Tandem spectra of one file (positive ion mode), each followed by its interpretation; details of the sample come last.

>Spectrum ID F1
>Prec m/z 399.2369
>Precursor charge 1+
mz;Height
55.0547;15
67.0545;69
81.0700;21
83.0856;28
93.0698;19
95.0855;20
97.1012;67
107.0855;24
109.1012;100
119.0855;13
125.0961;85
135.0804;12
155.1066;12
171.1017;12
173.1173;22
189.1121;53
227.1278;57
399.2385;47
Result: Best ion formula, uncertain: C21H35O7+. This scan alone may not settle the call. (p = 0.72). Retention 3.9 min.
Assigned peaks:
- 55.0547 C4H7+
- 67.0545 C5H7+
- 81.0700 C6H9+
- 83.0856 C6H11+
- 93.0698 C7H9+
- 95.0855 C7H11+
- 97.1012 C7H13+
- 107.0855 C8H11+
- 109.1012 C8H13+
- 119.0855 C9H11+
- 155.1066 C9H15O2+
- 171.1017 C9H15O3+
- 173.1173 C9H17O3+
- 189.1121 C9H17O4+
- 227.1278 C12H19O4+
- 399.2385 C21H35O7+ (precursor)

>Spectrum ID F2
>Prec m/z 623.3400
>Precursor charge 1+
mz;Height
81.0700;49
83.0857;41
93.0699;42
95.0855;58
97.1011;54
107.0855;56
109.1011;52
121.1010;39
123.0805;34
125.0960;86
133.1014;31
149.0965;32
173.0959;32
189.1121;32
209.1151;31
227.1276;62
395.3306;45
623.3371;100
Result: C31H52NaO11+; most likely C31H52O11 as [M+Na]+. No structure assigned. This scan alone may not settle the call. (p = 0.76). Retention 3.9 min.
Assigned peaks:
- 81.0700 C6H9+
- 83.0857 C6H11+
- 93.0699 C7H9+
- 95.0855 C7H11+
- 97.1011 C7H13+
- 107.0855 C8H11+
- 109.1011 C8H13+
- 133.1014 C10H13+
- 149.0965 C10H13O+
- 173.0959 C12H13O+
- 189.1121 C9H17O4+
- 209.1151 C10H18NaO3+
- 227.1276 C12H19O4+
- 623.3371 C31H52NaO11+ (precursor)

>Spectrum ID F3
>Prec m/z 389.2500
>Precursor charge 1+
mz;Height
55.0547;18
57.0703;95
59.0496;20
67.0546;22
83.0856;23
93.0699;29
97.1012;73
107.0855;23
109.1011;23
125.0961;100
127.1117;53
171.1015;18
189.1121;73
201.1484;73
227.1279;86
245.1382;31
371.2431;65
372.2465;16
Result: Best ion formula, uncertain: C20H37O7+. Retention 3.8 min.
Assigned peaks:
- 55.0547 C4H7+
- 57.0703 C4H9+
- 59.0496 C3H7O+
- 67.0546 C5H7+
- 83.0856 C6H11+
- 93.0699 C7H9+
- 97.1012 C7H13+
- 107.0855 C8H11+
- 109.1011 C8H13+
- 127.1117 C8H15O+
- 171.1015 C9H15O3+
- 189.1121 C9H17O4+
- 201.1484 C11H21O3+
- 227.1279 C12H19O4+
- 245.1382 C12H21O5+
- 371.2431 C20H35O6+ loss of H2O

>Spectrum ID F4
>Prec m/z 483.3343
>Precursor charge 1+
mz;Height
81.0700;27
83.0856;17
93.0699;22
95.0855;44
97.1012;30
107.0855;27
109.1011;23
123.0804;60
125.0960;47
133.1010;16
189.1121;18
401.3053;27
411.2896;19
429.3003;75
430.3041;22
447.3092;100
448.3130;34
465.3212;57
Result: Best ion formula, uncertain: C27H47O7+. This scan alone may not settle the call. (p = 0.82). Retention 3.9 min.
Assigned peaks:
- 81.0700 C6H9+
- 83.0856 C6H11+
- 93.0699 C7H9+
- 95.0855 C7H11+
- 97.1012 C7H13+
- 107.0855 C8H11+
- 109.1011 C8H13+
- 133.1010 C10H13+
- 189.1121 C9H17O4+
- 401.3053 C26H41O3+ loss of CH6O4
- 411.2896 C27H39O3+ loss of H8O4
- 429.3003 C27H41O4+ loss of 3 H2O
- 447.3092 C27H43O5+ loss of 2 H2O
- 465.3212 C27H45O6+ loss of H2O

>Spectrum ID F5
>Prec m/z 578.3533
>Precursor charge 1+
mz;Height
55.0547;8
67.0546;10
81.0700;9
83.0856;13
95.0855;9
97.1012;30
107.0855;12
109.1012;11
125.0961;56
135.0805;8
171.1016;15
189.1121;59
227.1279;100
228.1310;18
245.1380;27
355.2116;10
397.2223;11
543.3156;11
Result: Best ion formula, uncertain: C28H52NO11+. (p = 0.57). Retention 3.8 min.
Assigned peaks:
- 55.0547 C4H7+
- 67.0546 C5H7+
- 81.0700 C6H9+
- 83.0856 C6H11+
- 95.0855 C7H11+
- 97.1012 C7H13+
- 107.0855 C8H11+
- 109.1012 C8H13+
- 171.1016 C9H15O3+
- 189.1121 C9H17O4+
- 227.1279 C12H19O4+
- 245.1380 C12H21O5+
- 355.2116 C19H31O6+
- 543.3156 C28H47O10+ loss of H2O + NH3

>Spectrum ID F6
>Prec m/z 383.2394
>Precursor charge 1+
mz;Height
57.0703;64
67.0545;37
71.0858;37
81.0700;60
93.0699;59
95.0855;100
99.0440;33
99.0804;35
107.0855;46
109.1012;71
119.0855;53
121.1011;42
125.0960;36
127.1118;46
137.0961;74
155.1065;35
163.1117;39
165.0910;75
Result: Best ion formula, uncertain: C21H35O6+. (p = 0.63). Retention 3.9 min.
Assigned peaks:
- 57.0703 C4H9+
- 67.0545 C5H7+
- 71.0858 C5H11+
- 81.0700 C6H9+
- 93.0699 C7H9+
- 95.0855 C7H11+
- 99.0440 C5H7O2+
- 99.0804 C6H11O+
- 107.0855 C8H11+
- 109.1012 C8H13+
- 119.0855 C9H11+
- 127.1118 C8H15O+
- 137.0961 C9H13O+
- 155.1065 C9H15O2+
- 163.1117 C11H15O+
- 165.0910 C10H13O2+

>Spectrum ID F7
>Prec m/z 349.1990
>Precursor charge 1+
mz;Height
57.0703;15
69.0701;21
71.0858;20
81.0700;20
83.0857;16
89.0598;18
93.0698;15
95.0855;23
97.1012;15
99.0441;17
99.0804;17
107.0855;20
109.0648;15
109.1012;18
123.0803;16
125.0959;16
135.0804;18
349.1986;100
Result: Best ion formula, uncertain: C20H29O5+. (p = 0.63). Retention 3.9 min.
Assigned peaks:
- 57.0703 C4H9+
- 69.0701 C5H9+
- 71.0858 C5H11+
- 81.0700 C6H9+
- 83.0857 C6H11+
- 93.0698 C7H9+
- 95.0855 C7H11+
- 97.1012 C7H13+
- 99.0441 C5H7O2+
- 99.0804 C6H11O+
- 107.0855 C8H11+
- 109.0648 C7H9O+
- 109.1012 C8H13+
- 349.1986 C20H29O5+ (precursor)

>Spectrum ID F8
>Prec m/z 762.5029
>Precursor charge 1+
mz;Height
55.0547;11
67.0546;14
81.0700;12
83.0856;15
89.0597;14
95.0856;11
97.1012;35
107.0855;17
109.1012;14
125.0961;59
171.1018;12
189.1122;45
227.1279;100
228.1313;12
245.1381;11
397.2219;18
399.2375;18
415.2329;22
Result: Best ion formula, uncertain: C39H72NO13+. This scan alone may not settle the call. (p = 0.65). Retention 3.8 min.
Assigned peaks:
- 55.0547 C4H7+
- 67.0546 C5H7+
- 81.0700 C6H9+
- 83.0856 C6H11+
- 89.0597 C4H9O2+
- 95.0856 C7H11+
- 97.1012 C7H13+
- 107.0855 C8H11+
- 109.1012 C8H13+
- 171.1018 C9H15O3+
- 189.1122 C9H17O4+
- 227.1279 C12H19O4+
- 245.1381 C12H21O5+
- 397.2219 C21H33O7+
- 399.2375 C21H35O7+
- 415.2329 C21H35O8+

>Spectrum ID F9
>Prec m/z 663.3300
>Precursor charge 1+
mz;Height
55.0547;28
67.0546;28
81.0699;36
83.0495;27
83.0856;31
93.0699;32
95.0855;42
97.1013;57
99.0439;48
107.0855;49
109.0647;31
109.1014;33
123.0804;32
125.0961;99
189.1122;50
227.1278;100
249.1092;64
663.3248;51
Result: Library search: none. No confident formula. Small ions: 109.1014 C8H13+, 107.0855 C8H11+, 97.1013 C7H13+, 95.0855 C7H11+, 93.0699 C7H9+, 83.0856 C6H11+, 81.0699 C6H9+, 67.0546 C5H7+, 55.0547 C4H7+. Retention 3.8 min.

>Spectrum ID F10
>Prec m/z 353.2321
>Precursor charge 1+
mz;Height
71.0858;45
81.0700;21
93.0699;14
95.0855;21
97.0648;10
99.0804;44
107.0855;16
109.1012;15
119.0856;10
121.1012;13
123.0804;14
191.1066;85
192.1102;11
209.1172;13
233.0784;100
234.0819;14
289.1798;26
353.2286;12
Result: C20H33O5+; most likely C20H32O5 as [M+H]+. No structure assigned. (p = 0.72). Retention 3.9 min.
Assigned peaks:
- 71.0858 C5H11+
- 81.0700 C6H9+
- 93.0699 C7H9+
- 95.0855 C7H11+
- 97.0648 C6H9O+
- 99.0804 C6H11O+
- 107.0855 C8H11+
- 109.1012 C8H13+
- 119.0856 C9H11+
- 191.1066 C12H15O2+
- 209.1172 C12H17O3+
- 289.1798 C18H25O3+ loss of C2H8O2
- 353.2286 C20H33O5+ (precursor)

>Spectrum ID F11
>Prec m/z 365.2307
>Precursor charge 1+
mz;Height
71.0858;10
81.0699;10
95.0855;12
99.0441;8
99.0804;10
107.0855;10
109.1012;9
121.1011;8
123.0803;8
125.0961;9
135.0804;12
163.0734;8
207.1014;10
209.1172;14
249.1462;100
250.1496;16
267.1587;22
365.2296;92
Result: Best ion formula, uncertain: C21H33O5+. This scan alone may not settle the call. Retention 3.9 min.

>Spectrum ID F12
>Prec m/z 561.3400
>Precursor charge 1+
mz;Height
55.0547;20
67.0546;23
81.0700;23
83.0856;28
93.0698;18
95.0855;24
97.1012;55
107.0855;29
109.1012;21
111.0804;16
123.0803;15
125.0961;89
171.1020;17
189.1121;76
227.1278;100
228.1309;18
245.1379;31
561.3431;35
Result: Best ion formula, uncertain: C30H50NaO8+. This ion alone may not settle the call. (p = 0.78). Retention 3.8 min.
Assigned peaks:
- 55.0547 C4H7+
- 67.0546 C5H7+
- 81.0700 C6H9+
- 83.0856 C6H11+
- 93.0698 C7H9+
- 95.0855 C7H11+
- 97.1012 C7H13+
- 107.0855 C8H11+
- 109.1012 C8H13+
- 111.0804 C7H11O+
- 171.1020 C9H15O3+
- 189.1121 C9H17O4+
- 227.1278 C12H19O4+
- 245.1379 C12H21O5+
- 561.3431 C30H50NaO8+ (precursor)

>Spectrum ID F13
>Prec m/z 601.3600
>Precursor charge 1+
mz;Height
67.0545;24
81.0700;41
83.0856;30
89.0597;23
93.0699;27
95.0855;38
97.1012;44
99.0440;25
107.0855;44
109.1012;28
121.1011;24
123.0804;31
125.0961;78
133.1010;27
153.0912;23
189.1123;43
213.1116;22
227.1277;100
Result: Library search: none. Formula candidates: C31H53O11+, score 0.13. Small ions: 133.1010 C10H13+, 109.1012 C8H13+, 107.0855 C8H11+, 97.1012 C7H13+, 95.0855 C7H11+, 93.0699 C7H9+, 89.0597 C4H9O2+, 83.0856 C6H11+, 81.0700 C6H9+, 67.0545 C5H7+. Commonly read as 89.0597 (polyethylene glycol unit), though other structures fit. Retention 3.9 min.

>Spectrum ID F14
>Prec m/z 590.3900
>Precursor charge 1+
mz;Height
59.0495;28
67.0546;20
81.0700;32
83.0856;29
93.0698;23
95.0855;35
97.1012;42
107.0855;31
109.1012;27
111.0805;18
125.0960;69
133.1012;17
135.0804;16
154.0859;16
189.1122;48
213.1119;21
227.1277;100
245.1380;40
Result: Best ion formula, uncertain: C30H56NO10+. This ion alone may not settle the call. (p = 0.55). Retention 3.9 min.
Assigned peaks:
- 59.0495 C3H7O+
- 67.0546 C5H7+
- 81.0700 C6H9+
- 83.0856 C6H11+
- 93.0698 C7H9+
- 95.0855 C7H11+
- 97.1012 C7H13+
- 107.0855 C8H11+
- 109.1012 C8H13+
- 111.0805 C7H11O+
- 133.1012 C10H13+
- 154.0859 C8H12NO2+
- 189.1122 C9H17O4+
- 213.1119 C11H17O4+
- 227.1277 C12H19O4+
- 245.1380 C12H21O5+

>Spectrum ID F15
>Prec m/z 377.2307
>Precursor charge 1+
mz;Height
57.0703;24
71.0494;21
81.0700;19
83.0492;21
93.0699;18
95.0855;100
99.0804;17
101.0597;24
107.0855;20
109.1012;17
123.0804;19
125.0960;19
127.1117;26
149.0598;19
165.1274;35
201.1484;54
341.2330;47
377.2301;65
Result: Best ion formula, uncertain: C20H34NaO5+. This scan alone may not settle the call. (p = 0.65). Retention 3.9 min.
Assigned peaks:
- 57.0703 C4H9+
- 71.0494 C4H7O+
- 81.0700 C6H9+
- 83.0492 C5H7O+
- 93.0699 C7H9+
- 95.0855 C7H11+
- 99.0804 C6H11O+
- 101.0597 C5H9O2+
- 107.0855 C8H11+
- 109.1012 C8H13+
- 127.1117 C8H15O+
- 149.0598 C9H9O2+
- 165.1274 C11H17O+
- 201.1484 C11H21O3+
- 341.2330 C19H33O5+ loss of CHNa
- 377.2301 C20H34NaO5+ (precursor)

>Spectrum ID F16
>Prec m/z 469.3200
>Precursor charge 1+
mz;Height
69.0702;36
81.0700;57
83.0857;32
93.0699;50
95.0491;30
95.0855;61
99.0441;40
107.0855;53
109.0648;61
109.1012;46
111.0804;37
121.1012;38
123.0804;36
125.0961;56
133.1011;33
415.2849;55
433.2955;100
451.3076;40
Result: Best ion formula, uncertain: C23H49O7S+. This scan alone may not settle the call. (p = 0.73). Retention 3.9 min.
Assigned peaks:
- 69.0702 C5H9+
- 81.0700 C6H9+
- 83.0857 C6H11+
- 93.0699 C7H9+
- 95.0491 C6H7O+
- 95.0855 C7H11+
- 99.0441 C5H7O2+
- 107.0855 C8H11+
- 109.0648 C7H9O+
- 109.1012 C8H13+
- 111.0804 C7H11O+
- 133.1011 C10H13+
- 415.2849 C23H43O4S+ loss of 3 H2O
- 433.2955 C23H45O5S+ loss of 2 H2O
- 451.3076 C23H47O6S+ loss of H2O
Ranked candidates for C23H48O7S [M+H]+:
- OCCOCCOCCOCCOCCOCCOCCCCCCCCCCCS (0.30)
- CCCCCCCCCCC(S)OCCOCCOCCOCCOCCOCCO (0.03)
- none of these (0.67)

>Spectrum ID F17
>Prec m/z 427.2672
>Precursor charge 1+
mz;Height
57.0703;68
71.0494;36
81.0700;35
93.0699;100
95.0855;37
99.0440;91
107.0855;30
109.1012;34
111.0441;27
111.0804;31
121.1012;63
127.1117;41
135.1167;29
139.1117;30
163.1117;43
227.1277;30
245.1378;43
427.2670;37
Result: Best ion formula, uncertain: C23H39O7+. This ion alone may not settle the call. (p = 0.73). Retention 3.8 min.
Assigned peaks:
- 57.0703 C4H9+
- 71.0494 C4H7O+
- 81.0700 C6H9+
- 93.0699 C7H9+
- 95.0855 C7H11+
- 99.0440 C5H7O2+
- 107.0855 C8H11+
- 109.1012 C8H13+
- 111.0441 C6H7O2+
- 111.0804 C7H11O+
- 127.1117 C8H15O+
- 135.1167 C10H15+
- 139.1117 C9H15O+
- 163.1117 C11H15O+
- 227.1277 C12H19O4+
- 245.1378 C12H21O5+
- 427.2670 C23H39O7+ (precursor)

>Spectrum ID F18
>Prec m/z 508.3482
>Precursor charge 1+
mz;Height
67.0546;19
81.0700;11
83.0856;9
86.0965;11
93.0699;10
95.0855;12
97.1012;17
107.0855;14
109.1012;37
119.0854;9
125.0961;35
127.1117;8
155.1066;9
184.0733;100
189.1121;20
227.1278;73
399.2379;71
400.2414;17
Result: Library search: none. No confident formula. Small ions: 119.0854 C9H11+, 109.1012 C8H13+, 107.0855 C8H11+, 97.1012 C7H13+, 95.0855 C7H11+, 93.0699 C7H9+, 86.0965 C5H12N+, 83.0856 C6H11+, 81.0700 C6H9+, 67.0546 C5H7+. Retention 3.9 min.

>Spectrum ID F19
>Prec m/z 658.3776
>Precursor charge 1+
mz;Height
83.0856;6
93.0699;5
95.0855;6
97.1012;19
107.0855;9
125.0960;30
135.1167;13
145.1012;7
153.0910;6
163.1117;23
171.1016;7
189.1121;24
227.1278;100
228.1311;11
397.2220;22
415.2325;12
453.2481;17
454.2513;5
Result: C33H56NO12+; most likely C33H52O12 as [M+NH4]+. No structure assigned. This scan alone may not settle the call. (p = 0.72). Retention 3.8 min.
Assigned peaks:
- 83.0856 C6H11+
- 93.0699 C7H9+
- 95.0855 C7H11+
- 97.1012 C7H13+
- 107.0855 C8H11+
- 135.1167 C10H15+
- 145.1012 C11H13+
- 153.0910 C9H13O2+
- 163.1117 C11H15O+
- 171.1016 C9H15O3+
- 189.1121 C9H17O4+
- 227.1278 C12H19O4+
- 397.2220 C21H33O7+
- 415.2325 C21H35O8+
- 453.2481 C24H37O8+

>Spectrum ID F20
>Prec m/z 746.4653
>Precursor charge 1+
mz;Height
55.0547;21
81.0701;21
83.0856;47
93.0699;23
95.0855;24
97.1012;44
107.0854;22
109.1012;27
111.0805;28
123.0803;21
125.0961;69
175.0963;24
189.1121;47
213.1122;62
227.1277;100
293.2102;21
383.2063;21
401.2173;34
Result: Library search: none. Formula candidates: C38H68NO13+, score 0.11. Small ions: 109.1012 C8H13+, 107.0854 C8H11+, 97.1012 C7H13+, 95.0855 C7H11+, 93.0699 C7H9+, 83.0856 C6H11+, 81.0701 C6H9+, 55.0547 C4H7+. Retention 3.9 min.

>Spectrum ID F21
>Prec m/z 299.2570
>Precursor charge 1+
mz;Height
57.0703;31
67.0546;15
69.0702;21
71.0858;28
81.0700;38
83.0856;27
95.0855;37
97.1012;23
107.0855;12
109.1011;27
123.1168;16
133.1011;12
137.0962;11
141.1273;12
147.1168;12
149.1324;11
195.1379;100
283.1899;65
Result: C18H35O3+; most likely C18H34O3 as [M+H]+. No structure assigned. (p = 0.79). Retention 3.9 min.
Assigned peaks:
- 57.0703 C4H9+
- 67.0546 C5H7+
- 69.0702 C5H9+
- 71.0858 C5H11+
- 81.0700 C6H9+
- 83.0856 C6H11+
- 95.0855 C7H11+
- 97.1012 C7H13+
- 107.0855 C8H11+
- 109.1011 C8H13+
- 123.1168 C9H15+
- 133.1011 C10H13+
- 137.0962 C9H13O+
- 141.1273 C9H17O+
- 147.1168 C11H15+
- 149.1324 C11H17+

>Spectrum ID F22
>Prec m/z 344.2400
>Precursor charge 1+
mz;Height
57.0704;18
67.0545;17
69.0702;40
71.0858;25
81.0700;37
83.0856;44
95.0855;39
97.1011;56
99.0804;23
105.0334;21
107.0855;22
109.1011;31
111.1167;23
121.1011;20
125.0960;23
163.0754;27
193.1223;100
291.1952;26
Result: Best ion formula, uncertain: C18H34NO5+. This ion alone may not settle the call. (p = 0.77). Retention 3.9 min.
Assigned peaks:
- 57.0704 C4H9+
- 67.0545 C5H7+
- 69.0702 C5H9+
- 71.0858 C5H11+
- 81.0700 C6H9+
- 83.0856 C6H11+
- 95.0855 C7H11+
- 97.1011 C7H13+
- 99.0804 C6H11O+
- 105.0334 C7H5O+
- 107.0855 C8H11+
- 109.1011 C8H13+
- 111.1167 C8H15+
- 163.0754 C10H11O2+
- 291.1952 C18H27O3+ loss of 2 H2O + NH3

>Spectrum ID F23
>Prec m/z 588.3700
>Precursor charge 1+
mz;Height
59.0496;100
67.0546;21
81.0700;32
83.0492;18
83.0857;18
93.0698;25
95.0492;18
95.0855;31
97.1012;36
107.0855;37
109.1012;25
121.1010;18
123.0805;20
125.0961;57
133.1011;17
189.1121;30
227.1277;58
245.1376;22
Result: C30H54NO10+; most likely C30H50O10 as [M+NH4]+. No structure assigned. (p = 0.87). Retention 3.9 min.
Assigned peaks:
- 59.0496 C3H7O+
- 67.0546 C5H7+
- 81.0700 C6H9+
- 83.0492 C5H7O+
- 83.0857 C6H11+
- 93.0698 C7H9+
- 95.0492 C6H7O+
- 95.0855 C7H11+
- 97.1012 C7H13+
- 107.0855 C8H11+
- 109.1012 C8H13+
- 133.1011 C10H13+
- 189.1121 C9H17O4+
- 227.1277 C12H19O4+
- 245.1376 C12H21O5+

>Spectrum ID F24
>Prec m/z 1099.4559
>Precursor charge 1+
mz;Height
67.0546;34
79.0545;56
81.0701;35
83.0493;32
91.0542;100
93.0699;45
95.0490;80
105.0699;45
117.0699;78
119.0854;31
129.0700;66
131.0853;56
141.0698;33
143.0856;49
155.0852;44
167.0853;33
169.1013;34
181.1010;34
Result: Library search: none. No confident formula. Small ions: 169.1013 C13H13+, 155.0852 C12H11+, 143.0856 C11H11+, 141.0698 C11H9+, 131.0853 C10H11+, 129.0700 C10H9+, 119.0854 C9H11+, 117.0699 C9H9+, 105.0699 C8H9+, 93.0699 C7H9+, 91.0542 C7H7+, 81.0701 C6H9+, 79.0545 C6H7+, 67.0546 C5H7+. Commonly read as 91.0542 (benzyl or tropylium), though other structures fit. Retention 3.8 min.

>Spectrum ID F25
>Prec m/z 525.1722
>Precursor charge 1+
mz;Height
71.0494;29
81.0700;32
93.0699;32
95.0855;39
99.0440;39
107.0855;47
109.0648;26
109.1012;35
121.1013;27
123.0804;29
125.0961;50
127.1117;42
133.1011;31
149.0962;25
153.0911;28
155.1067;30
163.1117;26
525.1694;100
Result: C26H30NaO10+; most likely C26H30O10 as [M+Na]+. No structure assigned. This ion alone may not settle the call. (p = 0.73). Retention 3.9 min.
Assigned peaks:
- 71.0494 C4H7O+
- 81.0700 C6H9+
- 93.0699 C7H9+
- 95.0855 C7H11+
- 99.0440 C5H7O2+
- 107.0855 C8H11+
- 109.0648 C7H9O+
- 109.1012 C8H13+
- 127.1117 C8H15O+
- 133.1011 C10H13+
- 149.0962 C10H13O+
- 153.0911 C9H13O2+
- 155.1067 C9H15O2+
- 163.1117 C11H15O+
- 525.1694 C26H30NaO10+ (precursor)

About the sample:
Sample origin: Homo sapiens
Instrument: Q Exactive
Material: oral cavity swab
Method: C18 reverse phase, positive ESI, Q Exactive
Extract: ethanol-water (9:1)
Time: day 5
